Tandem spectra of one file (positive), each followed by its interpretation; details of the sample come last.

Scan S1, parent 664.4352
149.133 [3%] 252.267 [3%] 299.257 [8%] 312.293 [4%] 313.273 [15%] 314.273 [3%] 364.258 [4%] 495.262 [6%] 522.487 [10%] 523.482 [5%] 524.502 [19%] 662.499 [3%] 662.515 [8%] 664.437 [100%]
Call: Small ions: 149.133 C11H17+. RT 10.5 min.

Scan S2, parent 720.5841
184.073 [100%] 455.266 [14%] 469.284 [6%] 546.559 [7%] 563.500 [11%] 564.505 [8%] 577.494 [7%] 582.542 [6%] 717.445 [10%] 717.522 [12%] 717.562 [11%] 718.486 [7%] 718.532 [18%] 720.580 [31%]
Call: Likely the lipid PC O-32:0 (C40H82NO7P, [M+H]+). A better scan would help confirm this. (p = 0.73). RT 10.8 min.
Assigned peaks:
184.073 C5H15NO4P+
546.559 C37H72NO+
577.494 C33H70O5P+

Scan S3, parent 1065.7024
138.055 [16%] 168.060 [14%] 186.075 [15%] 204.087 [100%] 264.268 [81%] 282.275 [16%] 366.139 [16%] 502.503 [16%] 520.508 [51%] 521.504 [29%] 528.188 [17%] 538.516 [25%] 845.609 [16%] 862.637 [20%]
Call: Tentative composition C54H101N2O18+. (p = 0.75). RT 11.0 min.
Assigned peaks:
138.055 C7H8NO2+
186.075 C8H12NO4+
204.087 C8H14NO5+
264.268 C18H34N+
366.139 C14H24NO10+
502.503 C34H64NO+
Chance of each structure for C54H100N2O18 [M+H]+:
CCCCCCCCCCCCCC=CC(O)C(COC1OC(CO)C(OC2OC(CO)C(O)C(OC3OC(CO)C(O)C(O)C3NC(C)=O)C2O)C(O)C1O)NC(=O)CCCCCCCCCCCCCCC 15%
GA2 d18:1/16:0, CCCCCCCCCCCCCC=CC(O)C(COC1OC(CO)C(OC2OC(CO)C(OC3OC(CO)C(O)C(O)C3NC(C)=O)C(O)C2O)C(O)C1O)NC(=O)CCCCCCCCCCCCCCC 14%
GA2 d18:0/16:1, CCCCCCCCCC=CCCCCC(=O)NC(COC1OC(CO)C(OC2OC(CO)C(OC3OC(CO)C(O)C(O)C3NC(C)=O)C(O)C2O)C(O)C1O)C(O)CCCCCCCCCCCCCCC 13%
GA2 d20:0/14:1, CCCCC=CCCCCCCCC(=O)NC(COC1OC(CO)C(OC2OC(CO)C(OC3OC(CO)C(O)C(O)C3NC(C)=O)C(O)C2O)C(O)C1O)C(O)CCCCCCCCCCCCCCCCC 8%
none of these 50%

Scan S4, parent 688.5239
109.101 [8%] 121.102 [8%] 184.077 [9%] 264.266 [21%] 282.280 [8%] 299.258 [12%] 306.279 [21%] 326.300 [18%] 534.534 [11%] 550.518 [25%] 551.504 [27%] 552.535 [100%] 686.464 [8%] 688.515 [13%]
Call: Candidate ion formulas, none certain: C38H75NO7P+, score 0.35. Small ions: 121.102 C9H13+. RT 11.3 min.

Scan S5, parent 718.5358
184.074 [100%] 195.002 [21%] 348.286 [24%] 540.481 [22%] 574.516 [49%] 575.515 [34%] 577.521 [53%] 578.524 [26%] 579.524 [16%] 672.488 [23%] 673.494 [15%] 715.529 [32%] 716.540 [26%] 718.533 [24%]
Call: Tentative composition C39H77NO8P+. Likely class: Glycerophospholipids. (p = 0.80). RT 11.8 min.
Assigned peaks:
540.481 C36H62NO2+
575.515 C34H72O4P+
577.521 C37H69O4+
718.533 C39H77NO8P+ precursor

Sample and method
Instrument: maXis
Study design: Subgingival and supragingival biofilms from adults with chronic periodontitis were sampled before and after a sodium hypochlorite or water rinse. Metabolite profiles were measured by LC-MS/MS and related to pocket depth and treatment over three visits.
Time: day 14 (visit 2)
Clinical group: chronic periodontitis
Method: C18 reversed-phase UPLC, maXis Q-TOF, positive ESI
Study: Periodontitis
MassIVE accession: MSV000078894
